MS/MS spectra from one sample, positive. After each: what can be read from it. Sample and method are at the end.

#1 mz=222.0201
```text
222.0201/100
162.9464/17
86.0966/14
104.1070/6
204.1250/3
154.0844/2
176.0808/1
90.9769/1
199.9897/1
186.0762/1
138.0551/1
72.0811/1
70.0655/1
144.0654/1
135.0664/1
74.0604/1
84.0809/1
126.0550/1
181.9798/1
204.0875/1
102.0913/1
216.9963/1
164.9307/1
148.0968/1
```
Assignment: Neutral losses: C3H9N to 162.9464. Tentative composition C5H13KNO4S+. This spectrum alone may not be enough to confirm it. tR 16 s.
Candidates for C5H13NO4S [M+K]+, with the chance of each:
  39% choline sulfate, C[N+](C)(C)CCOS(=O)(=O)[O-]
  61% not listed

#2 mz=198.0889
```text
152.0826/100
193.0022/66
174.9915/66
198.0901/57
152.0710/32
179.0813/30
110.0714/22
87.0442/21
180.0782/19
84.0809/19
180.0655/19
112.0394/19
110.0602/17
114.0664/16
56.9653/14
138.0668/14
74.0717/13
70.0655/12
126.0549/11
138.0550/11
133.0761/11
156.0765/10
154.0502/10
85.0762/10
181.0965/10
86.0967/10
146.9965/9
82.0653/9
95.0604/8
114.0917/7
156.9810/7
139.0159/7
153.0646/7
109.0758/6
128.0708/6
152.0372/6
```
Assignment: Neutral losses: H2O to 180.0782, CH2O2 to 152.0826, C2H4O2 to 138.0668. The ion is C6H17NO4P+. This scan alone may not settle the call. tR 20 s.

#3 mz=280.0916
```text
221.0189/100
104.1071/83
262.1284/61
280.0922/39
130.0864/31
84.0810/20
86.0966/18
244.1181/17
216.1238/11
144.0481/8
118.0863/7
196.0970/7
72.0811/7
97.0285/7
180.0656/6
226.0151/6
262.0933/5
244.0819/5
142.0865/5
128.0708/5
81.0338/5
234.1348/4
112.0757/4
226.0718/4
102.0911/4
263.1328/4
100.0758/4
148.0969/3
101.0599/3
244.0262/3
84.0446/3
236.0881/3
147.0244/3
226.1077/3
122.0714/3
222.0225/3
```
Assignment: Neutral losses: C3H9N to 221.0189. Fragment formulas: 221.0189 C5H11NaO6P+, 130.0864 C6H12NO2+, 104.1071 C5H14NO+. Likely Glycero-3-phosphocholine, C[N+](C)(C)CCOP(=O)([O-])OCC(O)CO (C8H20NO6P, [M+Na]+). Class: Glycerophospholipids. tR 18 s.
Candidates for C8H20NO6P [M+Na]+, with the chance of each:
  80% Glycero-3-phosphocholine, C[N+](C)(C)CCOP(=O)([O-])OCC(O)CO
  20% not listed

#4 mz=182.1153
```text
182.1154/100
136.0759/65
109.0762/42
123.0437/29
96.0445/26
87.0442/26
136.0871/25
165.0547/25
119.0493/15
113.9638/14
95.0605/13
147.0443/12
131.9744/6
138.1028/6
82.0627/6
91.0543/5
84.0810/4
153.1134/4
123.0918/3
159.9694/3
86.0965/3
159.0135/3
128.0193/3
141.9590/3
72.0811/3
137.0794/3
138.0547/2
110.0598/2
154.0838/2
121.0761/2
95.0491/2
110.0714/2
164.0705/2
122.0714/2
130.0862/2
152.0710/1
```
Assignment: Tentative composition C8H17NNaO2+. This scan alone may not settle the call. tR 17 s.

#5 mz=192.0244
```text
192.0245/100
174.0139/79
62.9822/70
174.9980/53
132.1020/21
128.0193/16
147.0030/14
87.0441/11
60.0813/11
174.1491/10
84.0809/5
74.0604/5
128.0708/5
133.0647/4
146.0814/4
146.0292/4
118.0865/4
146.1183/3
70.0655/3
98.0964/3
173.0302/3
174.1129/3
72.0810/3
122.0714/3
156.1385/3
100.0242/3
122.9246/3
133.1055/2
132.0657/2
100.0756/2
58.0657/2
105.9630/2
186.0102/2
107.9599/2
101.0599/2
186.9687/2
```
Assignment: Neutral losses: NH3 to 174.9980, H2O to 174.0139, CH3NO to 147.0030, C5H7NO3 to 62.9822. tR 16 s.

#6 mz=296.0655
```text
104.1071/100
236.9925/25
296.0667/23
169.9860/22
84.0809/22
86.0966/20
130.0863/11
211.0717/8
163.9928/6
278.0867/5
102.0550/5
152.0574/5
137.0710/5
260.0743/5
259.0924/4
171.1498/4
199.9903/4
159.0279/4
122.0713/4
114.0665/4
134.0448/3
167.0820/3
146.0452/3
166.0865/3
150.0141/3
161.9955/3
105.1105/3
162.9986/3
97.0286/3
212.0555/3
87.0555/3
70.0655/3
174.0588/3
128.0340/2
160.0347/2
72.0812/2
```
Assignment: Neutral losses: C3H9N to 236.9925. Likely Glycero-3-phosphocholine, C[N+](C)(C)CCOP(=O)([O-])OCC(O)CO (C8H20NO6P, [M+K]+). Class: Glycerophospholipids. tR 17 s.
Candidates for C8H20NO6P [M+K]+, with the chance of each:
  87% Glycero-3-phosphocholine, C[N+](C)(C)CCOP(=O)([O-])OCC(O)CO
  13% not listed

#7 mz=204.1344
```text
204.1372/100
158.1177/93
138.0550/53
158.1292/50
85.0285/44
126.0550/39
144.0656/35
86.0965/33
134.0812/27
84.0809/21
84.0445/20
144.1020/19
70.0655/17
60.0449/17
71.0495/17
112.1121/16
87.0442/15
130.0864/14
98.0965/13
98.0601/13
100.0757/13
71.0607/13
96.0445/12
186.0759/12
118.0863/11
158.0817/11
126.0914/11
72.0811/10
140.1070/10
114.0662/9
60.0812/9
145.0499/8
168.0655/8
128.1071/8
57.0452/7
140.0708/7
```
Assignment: Neutral losses: CH2O2 to 158.1292. By mass alone: 144.0656 C6H10NO3+, 134.0812 C5H12NO3+, 86.0965 C5H12N+, 85.0285 C4H5O2+, 84.0809 C5H10N+, 84.0445 C4H6NO+, 70.0655 C4H8N+, 60.0449 C2H6NO+. tR 21 s.

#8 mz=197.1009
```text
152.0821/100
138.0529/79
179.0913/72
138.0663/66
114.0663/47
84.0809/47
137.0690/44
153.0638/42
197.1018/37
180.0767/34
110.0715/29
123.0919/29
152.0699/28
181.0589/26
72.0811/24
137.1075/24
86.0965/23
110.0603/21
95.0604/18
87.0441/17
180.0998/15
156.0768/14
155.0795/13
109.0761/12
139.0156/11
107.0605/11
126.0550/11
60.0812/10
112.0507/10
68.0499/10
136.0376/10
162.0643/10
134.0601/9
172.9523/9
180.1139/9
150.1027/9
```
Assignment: Neutral losses: H2O to 179.0913. The ion is C6H14N4NaO2+. tR 18 s.

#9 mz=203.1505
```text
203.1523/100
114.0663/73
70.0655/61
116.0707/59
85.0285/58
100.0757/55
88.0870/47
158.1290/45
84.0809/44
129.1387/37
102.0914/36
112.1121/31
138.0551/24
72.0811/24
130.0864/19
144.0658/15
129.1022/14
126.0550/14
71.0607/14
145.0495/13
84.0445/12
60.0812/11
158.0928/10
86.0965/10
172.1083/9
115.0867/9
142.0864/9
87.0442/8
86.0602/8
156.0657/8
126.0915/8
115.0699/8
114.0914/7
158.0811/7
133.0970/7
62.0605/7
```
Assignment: Neutral losses: CH5N to 172.1083, CH3NO to 158.1290, C2H7N to 158.0928. By mass alone: 129.1387 C7H17N2+, 116.0707 C5H10NO2+, 112.1121 C7H14N+, 88.0870 C3H10N3+, 84.0809 C5H10N+, 72.0811 C4H10N+, 71.0607 C3H7N2+, 70.0655 C4H8N+. Candidate ion formulas, none certain: C8H19N4O2+ 0.14. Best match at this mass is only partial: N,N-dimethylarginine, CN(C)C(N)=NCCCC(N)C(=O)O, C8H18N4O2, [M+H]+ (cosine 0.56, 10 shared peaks). tR 18 s.

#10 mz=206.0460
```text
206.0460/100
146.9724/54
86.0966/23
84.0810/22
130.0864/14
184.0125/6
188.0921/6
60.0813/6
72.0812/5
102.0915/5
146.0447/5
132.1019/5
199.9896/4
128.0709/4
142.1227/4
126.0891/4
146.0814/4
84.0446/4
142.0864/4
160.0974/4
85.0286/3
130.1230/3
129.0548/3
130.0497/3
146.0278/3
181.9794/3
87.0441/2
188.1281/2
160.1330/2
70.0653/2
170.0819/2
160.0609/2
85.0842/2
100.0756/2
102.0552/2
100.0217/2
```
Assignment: Neutral losses: C3H9N to 146.9724. Tentatively choline sulfate, C[N+](C)(C)CCOS(=O)(=O)[O-] (C5H13NO4S, [M+Na]+). This spectrum alone may not be enough to confirm it. tR 17 s.
Candidates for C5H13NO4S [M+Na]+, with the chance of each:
  56% choline sulfate, C[N+](C)(C)CCOS(=O)(=O)[O-]
  44% not listed

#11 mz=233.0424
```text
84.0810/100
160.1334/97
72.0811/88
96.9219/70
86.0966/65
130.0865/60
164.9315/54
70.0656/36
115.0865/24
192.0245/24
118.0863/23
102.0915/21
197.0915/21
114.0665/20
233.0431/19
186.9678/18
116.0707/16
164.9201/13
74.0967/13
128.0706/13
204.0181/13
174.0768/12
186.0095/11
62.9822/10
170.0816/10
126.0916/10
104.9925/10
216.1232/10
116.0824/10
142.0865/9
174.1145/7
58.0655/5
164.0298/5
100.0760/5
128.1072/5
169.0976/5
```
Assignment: By mass alone: 116.0707 C5H10NO2+, 100.0760 C5H10NO+, 84.0810 C5H10N+, 72.0811 C4H10N+, 70.0656 C4H8N+, 58.0655 C3H8N+. tR 17 s.

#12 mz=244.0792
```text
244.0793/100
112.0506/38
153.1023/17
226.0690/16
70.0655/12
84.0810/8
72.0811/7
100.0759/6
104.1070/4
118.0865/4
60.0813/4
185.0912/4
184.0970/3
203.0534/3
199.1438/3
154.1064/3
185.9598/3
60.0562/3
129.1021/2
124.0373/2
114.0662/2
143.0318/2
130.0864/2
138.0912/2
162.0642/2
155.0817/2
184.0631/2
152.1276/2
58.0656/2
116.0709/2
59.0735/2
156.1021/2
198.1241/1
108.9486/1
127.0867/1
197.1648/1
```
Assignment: Neutral losses: H2O to 226.0690. Main product ions: 226.0690 C8H13NNaO5+, 84.0810 C5H10N+, 70.0655 C4H8N+. C8H15NNaO6+; most likely C8H15NO6 as [M+Na]+. No structure assigned. Class: Organooxygen compounds. tR 16 s.
Candidates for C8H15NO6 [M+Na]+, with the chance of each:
  46% N-acetylglucosamine, CC(=O)NC1C(O)OC(CO)C(O)C1O
  7% N-Acetyl-D-Mannosamine, CC(=O)NC(C=O)C(O)C(O)C(O)CO
  7% CN(C=O)C1C(O)OC(CO)C(O)C1O
  40% not listed

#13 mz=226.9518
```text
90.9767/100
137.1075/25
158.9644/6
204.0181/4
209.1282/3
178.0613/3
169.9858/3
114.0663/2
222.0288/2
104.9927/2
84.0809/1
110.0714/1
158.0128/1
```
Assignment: Likely salt cluster ion: C3HO4F3Na3+. tR 16 s.

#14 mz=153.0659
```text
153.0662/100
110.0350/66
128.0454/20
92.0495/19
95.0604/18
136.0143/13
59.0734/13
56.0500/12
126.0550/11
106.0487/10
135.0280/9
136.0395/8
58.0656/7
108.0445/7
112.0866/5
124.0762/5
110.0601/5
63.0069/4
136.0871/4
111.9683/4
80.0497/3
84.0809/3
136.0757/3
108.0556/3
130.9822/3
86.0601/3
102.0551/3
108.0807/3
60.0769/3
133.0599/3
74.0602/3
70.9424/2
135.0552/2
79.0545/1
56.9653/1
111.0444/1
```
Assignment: Neutral losses: NH3 to 136.0395, HCN to 126.0550, CH3NO to 108.0445. C7H9N2O2+; most likely C7H8N2O2 as [M+H]+. No structure assigned. tR 23 s.

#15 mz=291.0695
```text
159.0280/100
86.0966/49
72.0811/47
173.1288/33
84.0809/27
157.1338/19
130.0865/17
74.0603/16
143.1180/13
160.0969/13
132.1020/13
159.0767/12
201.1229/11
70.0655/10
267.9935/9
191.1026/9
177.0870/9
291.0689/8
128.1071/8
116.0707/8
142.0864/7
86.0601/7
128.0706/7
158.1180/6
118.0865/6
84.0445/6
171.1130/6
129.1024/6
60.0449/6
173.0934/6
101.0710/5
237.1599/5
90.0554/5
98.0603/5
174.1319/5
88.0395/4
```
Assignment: Neutral losses: C5H8O4 to 159.0280. Main product ions: 84.0809 C5H10N+, 74.0603 C3H8NO+, 72.0811 C4H10N+. Tentatively Inosine, O=c1nc[nH]c2c1ncn2C1OC(CO)C(O)C1O (C10H12N4O5, [M+Na]+). tR 22 s.
Candidates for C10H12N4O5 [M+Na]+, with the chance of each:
  57% Inosine, O=c1nc[nH]c2c1ncn2C1OC(CO)C(O)C1O
  3% O=C1N=CN=C2C1C=NN2C1OC(CO)C(O)C1O
  40% not listed

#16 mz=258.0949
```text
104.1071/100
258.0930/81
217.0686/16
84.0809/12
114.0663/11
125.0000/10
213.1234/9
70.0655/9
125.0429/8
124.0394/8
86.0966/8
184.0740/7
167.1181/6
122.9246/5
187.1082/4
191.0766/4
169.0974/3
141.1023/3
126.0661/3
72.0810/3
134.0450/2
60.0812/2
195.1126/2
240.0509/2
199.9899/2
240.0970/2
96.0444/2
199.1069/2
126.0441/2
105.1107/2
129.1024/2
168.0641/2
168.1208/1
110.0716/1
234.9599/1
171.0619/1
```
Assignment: By mass alone: 104.1071 C5H14NO+, 86.0966 C5H12N+, 84.0809 C5H10N+, 70.0655 C4H8N+. Candidate ion formulas, none certain: C15H16NOS+ 0.63. If right, neutral C15H15NOS, [M+H]+. tR 17 s.
